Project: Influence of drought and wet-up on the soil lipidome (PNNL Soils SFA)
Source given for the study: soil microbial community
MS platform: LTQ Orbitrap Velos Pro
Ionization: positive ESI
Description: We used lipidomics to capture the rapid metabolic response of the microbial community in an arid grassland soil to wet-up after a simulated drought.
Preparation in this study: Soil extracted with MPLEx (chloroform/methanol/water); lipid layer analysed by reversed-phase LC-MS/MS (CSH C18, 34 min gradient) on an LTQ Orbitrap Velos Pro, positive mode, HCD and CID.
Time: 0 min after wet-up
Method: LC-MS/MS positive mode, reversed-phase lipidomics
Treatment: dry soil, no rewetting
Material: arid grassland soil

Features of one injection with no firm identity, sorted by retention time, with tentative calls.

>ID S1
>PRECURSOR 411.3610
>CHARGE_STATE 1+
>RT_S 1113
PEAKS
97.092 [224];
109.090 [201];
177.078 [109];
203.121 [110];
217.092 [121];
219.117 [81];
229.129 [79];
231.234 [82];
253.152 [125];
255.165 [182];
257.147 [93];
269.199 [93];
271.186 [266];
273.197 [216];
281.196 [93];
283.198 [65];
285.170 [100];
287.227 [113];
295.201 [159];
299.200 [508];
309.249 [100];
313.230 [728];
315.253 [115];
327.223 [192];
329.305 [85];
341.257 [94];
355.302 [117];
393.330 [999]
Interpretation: The ion is C29H47O+. This scan alone may not settle the call. Much of the strong signal is not assigned to this ion.

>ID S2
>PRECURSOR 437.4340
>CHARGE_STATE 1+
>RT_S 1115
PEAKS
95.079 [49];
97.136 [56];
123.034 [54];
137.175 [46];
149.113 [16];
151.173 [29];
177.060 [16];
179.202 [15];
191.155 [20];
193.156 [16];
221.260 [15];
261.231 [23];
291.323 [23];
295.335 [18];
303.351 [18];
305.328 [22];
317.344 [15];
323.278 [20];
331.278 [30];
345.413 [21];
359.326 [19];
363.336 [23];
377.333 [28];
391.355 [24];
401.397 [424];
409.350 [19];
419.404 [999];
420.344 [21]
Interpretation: Ion formula probably C29H57O2+. This scan alone may not settle the call.

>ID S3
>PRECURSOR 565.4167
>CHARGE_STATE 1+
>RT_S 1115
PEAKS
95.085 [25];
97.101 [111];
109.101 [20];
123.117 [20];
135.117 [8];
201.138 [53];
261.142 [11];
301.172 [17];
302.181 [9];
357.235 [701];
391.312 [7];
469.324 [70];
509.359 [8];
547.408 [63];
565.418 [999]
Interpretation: Ranked ion formulas (unconfirmed): C36H57N2OS+ (97% of fragment height). By mass alone: 97.101 C7H13+.

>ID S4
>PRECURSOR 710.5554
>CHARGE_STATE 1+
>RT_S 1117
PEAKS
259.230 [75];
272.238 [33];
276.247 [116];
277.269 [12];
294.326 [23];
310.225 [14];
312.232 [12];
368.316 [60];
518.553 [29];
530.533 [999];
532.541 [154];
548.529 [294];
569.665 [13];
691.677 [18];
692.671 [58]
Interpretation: Ion formula probably C41H76NO8+. This scan alone may not settle the call.

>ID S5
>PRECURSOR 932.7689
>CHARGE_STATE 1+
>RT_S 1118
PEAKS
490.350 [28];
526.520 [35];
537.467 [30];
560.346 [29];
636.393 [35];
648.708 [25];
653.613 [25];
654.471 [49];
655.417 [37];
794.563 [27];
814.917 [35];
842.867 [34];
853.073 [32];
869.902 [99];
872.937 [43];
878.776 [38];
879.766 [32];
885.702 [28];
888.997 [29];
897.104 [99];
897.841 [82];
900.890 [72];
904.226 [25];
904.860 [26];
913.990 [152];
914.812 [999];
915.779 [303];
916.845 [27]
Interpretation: Ion formula probably C60H102NO6+.

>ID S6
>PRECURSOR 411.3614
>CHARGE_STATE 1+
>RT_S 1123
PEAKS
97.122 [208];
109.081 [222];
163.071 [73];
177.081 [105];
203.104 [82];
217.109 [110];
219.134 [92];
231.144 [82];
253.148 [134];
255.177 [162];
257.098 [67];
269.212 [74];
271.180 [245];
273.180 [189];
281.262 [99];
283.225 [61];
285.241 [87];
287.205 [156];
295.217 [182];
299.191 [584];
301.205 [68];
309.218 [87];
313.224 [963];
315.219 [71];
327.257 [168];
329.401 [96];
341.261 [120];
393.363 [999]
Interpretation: The ion is C29H47O+. This scan alone may not settle the call. Much of the strong signal is not assigned to this ion.

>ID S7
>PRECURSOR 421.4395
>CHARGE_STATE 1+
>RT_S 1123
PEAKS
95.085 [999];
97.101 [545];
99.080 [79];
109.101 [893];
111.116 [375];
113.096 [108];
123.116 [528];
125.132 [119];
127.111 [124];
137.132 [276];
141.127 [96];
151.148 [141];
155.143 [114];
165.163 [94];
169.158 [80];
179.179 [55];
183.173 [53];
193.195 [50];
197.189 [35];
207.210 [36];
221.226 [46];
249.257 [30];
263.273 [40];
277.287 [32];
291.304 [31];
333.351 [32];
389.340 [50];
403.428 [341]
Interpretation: Likely formula C29H56O ([M+H]+, ion C29H57O+). Estimated probability 0.80.
Ranked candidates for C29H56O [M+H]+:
nonacos-10-en-2-one, CCCCCCCCCCCCCCCCCCC=CCCCCCCCC(C)=O, p=0.18
something else, p=0.82
Fragment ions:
95.085 = C7H11+
97.101 = C7H13+
99.080 = C6H11O+
109.101 = C8H13+
111.116 = C8H15+
113.096 = C7H13O+
123.116 = C9H15+
125.132 = C9H17+
127.111 = C8H15O+
137.132 = C10H17+
141.127 = C9H17O+
151.148 = C11H19+
155.143 = C10H19O+
165.163 = C12H21+
169.158 = C11H21O+
179.179 = C13H23+
183.173 = C12H23O+
193.195 = C14H25+
221.226 = C16H29+
403.428 = C29H55+ (H2O lost)

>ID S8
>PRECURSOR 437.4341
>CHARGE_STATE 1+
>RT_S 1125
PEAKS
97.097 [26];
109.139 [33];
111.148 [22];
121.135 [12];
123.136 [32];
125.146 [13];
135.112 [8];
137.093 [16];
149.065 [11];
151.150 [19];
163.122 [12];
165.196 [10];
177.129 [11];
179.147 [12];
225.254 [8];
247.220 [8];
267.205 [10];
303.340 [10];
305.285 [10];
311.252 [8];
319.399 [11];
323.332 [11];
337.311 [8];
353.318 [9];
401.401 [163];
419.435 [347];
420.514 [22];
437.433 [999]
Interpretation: The ion is C29H57O2+. This scan alone may not settle the call.

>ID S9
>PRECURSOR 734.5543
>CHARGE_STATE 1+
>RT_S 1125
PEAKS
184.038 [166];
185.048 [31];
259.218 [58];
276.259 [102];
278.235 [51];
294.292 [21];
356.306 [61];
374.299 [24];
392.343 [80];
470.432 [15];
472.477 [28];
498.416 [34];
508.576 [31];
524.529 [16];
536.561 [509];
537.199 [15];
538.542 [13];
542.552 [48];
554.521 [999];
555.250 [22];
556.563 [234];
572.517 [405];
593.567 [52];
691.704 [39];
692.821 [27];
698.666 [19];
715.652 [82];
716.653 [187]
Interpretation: The ion is C43H76NO8+. This scan alone may not settle the call.

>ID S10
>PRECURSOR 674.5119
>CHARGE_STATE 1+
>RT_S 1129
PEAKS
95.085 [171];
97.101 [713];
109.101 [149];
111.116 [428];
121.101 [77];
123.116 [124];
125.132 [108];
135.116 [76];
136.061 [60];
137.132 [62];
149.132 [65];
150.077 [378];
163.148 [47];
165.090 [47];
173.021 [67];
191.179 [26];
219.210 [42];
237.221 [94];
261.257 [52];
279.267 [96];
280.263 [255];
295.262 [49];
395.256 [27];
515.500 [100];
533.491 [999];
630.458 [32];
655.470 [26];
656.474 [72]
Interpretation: Likely formula C37H72NO7P ([M+H]+, ion C37H73NO7P+). Class: Glycerophospholipids. Estimated probability 0.80.
Fragment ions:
95.085 = C7H11+
97.101 = C7H13+
109.101 = C8H13+
111.116 = C8H15+
121.101 = C9H13+
123.116 = C9H15+
125.132 = C9H17+
135.116 = C10H15+
137.132 = C10H17+
149.132 = C11H17+
163.148 = C12H19+
165.090 = C10H13O2+
173.021 = C3H10O6P+
219.210 = C16H27+
237.221 = C16H29O+
261.257 = C19H33+
279.267 = C19H35O+
280.263 = C18H34NO+
295.262 = C19H35O2+
515.500 = C32H67O4+ (C5H6NO3P lost)
533.491 = C35H65O3+ (C2H8NO4P lost)

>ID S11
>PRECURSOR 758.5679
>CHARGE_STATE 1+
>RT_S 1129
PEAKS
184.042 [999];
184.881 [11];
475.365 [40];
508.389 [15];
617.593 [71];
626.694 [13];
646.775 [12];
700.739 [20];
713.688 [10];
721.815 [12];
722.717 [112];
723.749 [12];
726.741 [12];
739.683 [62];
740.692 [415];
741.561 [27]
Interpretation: Ion formula probably C42H81NO8P+. This scan alone may not settle the call.

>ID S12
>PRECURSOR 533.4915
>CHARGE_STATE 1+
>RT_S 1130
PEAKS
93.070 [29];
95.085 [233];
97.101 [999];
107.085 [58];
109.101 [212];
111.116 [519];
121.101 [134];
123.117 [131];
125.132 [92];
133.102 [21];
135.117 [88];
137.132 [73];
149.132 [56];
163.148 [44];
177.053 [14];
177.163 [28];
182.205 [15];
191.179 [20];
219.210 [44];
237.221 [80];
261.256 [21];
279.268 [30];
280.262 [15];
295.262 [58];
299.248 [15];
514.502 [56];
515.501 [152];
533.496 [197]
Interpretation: Ion formula probably C35H65O3+. Estimated probability 0.71.
Fragment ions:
95.085 = C7H11+
97.101 = C7H13+
107.085 = C8H11+
109.101 = C8H13+
111.116 = C8H15+
121.101 = C9H13+
123.117 = C9H15+
125.132 = C9H17+
135.117 = C10H15+
137.132 = C10H17+
149.132 = C11H17+
163.148 = C12H19+
219.210 = C16H27+
237.221 = C16H29O+
295.262 = C19H35O2+
533.496 = precursor

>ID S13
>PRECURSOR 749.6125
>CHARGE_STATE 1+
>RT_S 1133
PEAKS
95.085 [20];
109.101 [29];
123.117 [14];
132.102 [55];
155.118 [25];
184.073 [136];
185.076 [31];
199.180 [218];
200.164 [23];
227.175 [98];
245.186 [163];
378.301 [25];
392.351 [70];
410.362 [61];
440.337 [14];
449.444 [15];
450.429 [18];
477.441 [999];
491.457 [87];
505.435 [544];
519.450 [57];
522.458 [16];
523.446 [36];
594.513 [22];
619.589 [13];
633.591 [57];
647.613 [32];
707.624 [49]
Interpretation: Ranked ion formulas (unconfirmed): C41H86N2O7P+ (94% of fragment height). By mass alone: 132.102 C6H14NO2+.

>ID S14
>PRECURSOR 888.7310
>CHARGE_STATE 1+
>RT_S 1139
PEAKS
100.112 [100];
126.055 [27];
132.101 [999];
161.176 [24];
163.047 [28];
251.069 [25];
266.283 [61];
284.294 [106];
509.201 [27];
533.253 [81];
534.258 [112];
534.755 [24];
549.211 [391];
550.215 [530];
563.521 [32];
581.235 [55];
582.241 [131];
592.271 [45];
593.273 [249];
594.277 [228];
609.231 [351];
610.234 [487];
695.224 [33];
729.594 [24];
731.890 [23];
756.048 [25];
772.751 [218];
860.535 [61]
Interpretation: By mass alone: 132.101 C6H14NO2+, 100.112 C6H14N+.

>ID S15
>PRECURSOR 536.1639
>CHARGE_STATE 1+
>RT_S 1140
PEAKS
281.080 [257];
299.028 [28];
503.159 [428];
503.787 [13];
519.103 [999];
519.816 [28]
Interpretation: Reads as siloxane background ion. This scan alone may not settle the call. Estimated probability 0.93.

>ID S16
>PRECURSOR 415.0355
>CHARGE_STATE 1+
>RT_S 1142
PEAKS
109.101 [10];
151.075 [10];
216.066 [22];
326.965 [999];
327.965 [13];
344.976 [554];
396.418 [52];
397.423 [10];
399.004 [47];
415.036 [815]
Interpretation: Reads as inorganic or metal-containing ion. Estimated probability 0.80.

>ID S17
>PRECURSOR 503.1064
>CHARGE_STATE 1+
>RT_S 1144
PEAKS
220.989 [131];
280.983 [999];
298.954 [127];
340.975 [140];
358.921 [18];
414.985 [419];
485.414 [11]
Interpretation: Reads as siloxane background ion. This scan alone may not settle the call. Estimated probability 0.93.

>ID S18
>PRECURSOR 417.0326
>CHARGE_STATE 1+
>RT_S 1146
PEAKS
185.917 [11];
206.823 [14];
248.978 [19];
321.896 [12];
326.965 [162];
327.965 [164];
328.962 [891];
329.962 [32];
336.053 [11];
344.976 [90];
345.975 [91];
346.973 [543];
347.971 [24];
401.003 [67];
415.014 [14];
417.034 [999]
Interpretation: Reads as inorganic or metal-containing ion. Estimated probability 0.80.

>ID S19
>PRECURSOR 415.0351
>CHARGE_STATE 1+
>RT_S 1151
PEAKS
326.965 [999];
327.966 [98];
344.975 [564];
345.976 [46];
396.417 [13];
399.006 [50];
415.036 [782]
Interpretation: Reads as inorganic or metal-containing ion. Estimated probability 0.80.
